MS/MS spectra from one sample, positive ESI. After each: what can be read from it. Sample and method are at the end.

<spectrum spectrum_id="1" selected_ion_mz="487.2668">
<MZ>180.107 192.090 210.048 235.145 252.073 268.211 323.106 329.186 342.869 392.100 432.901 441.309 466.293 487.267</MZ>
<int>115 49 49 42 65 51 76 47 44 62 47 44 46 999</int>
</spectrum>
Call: Tentative composition C26H40NaO7+. This ion alone may not settle the call. Elutes at 219 s.

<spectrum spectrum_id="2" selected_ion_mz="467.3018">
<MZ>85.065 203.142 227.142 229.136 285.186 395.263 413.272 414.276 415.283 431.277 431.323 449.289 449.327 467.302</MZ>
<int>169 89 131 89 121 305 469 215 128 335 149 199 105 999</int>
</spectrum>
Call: Tentative composition C26H43O7+. Elutes at 225 s.

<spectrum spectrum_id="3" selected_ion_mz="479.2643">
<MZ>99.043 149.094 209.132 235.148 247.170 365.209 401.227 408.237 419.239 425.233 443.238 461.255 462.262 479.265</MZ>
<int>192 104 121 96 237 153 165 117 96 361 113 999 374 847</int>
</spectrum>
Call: Tentative composition C26H39O8+. Elutes at 218 s.
Peak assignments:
m/z 479.265 C26H39O8+ precursor
m/z 461.255 C26H37O7+ (H2O lost)
m/z 425.233 C26H33O5+ (3 H2O lost)
m/z 365.209 C24H29O3+ (C2H10O5 lost)
m/z 247.170 C16H23O2+
m/z 235.148 C18H19+
m/z 209.132 C16H17+
m/z 99.043 C5H7O2+

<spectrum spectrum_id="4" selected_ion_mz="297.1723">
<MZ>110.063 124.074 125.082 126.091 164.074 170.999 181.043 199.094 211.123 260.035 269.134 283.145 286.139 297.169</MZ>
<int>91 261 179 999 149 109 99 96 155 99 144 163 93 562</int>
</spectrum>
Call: Tentative formulas, best first: C17H21N4O+ 0.68; C14H25N4OS+ 0.15. If right, neutral C17H20N4O, [M+H]+. Assuming C17H21N4O+: main product ions: 211.123 C14H15N2+, 126.091 C7H12NO+, 125.082 C5H9N4+. Elutes at 217 s.

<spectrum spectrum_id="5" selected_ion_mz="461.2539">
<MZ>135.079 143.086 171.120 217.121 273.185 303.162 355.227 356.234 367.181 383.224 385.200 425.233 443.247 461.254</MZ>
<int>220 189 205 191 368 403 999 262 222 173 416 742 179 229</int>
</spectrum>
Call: Ion C26H37O7+, likely [M+H]+ of C26H36O7; structure open. Elutes at 252 s.
Peak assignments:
m/z 461.254 C26H37O7+ precursor
m/z 425.233 C26H33O5+ (2 H2O lost)
m/z 385.200 C23H29O5+ (C3H8O2 lost)
m/z 383.224 C24H31O4+ (C2H6O3 lost)
m/z 355.227 C23H31O3+ (C3H6O4 lost)
m/z 273.185 C18H25O2+ (C8H12O5 lost)
m/z 217.121 C14H17O2+
m/z 143.086 C11H11+
m/z 135.079 C9H11O+

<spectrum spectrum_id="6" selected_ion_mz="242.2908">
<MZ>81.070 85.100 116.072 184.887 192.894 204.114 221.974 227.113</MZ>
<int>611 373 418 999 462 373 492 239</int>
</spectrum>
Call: Unknown. Elutes at 487 s.

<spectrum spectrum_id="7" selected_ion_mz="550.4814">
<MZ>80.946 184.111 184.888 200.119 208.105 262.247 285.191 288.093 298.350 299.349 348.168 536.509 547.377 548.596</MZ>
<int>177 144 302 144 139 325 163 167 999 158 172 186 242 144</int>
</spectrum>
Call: Composition C32H65NNaO4+; not identified further. This ion alone may not settle the call. Elutes at 545 s.

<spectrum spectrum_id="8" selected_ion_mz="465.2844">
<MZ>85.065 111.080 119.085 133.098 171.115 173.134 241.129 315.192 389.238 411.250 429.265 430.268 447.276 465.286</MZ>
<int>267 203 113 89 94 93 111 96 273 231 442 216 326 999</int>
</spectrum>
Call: Tentative composition C26H41O7+. Elutes at 218 s.
Peak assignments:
m/z 465.286 C26H41O7+ precursor
m/z 447.276 C26H39O6+ (H2O lost)
m/z 429.265 C26H37O5+ (2 H2O lost)
m/z 411.250 C26H35O4+ (3 H2O lost)
m/z 241.129 C9H21O7+
m/z 119.085 C9H11+
m/z 111.080 C7H11O+
m/z 85.065 C5H9O+

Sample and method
Organism or sample type: Homo sapiens
Mass spectrometer: impact
Extract: ethanol-water (9:1)
Method: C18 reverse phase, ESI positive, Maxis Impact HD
Clinical group: healthy
Time: day 18
Material: feces
Study: Malawi Legume Study
Tags: Stool, metabolomics
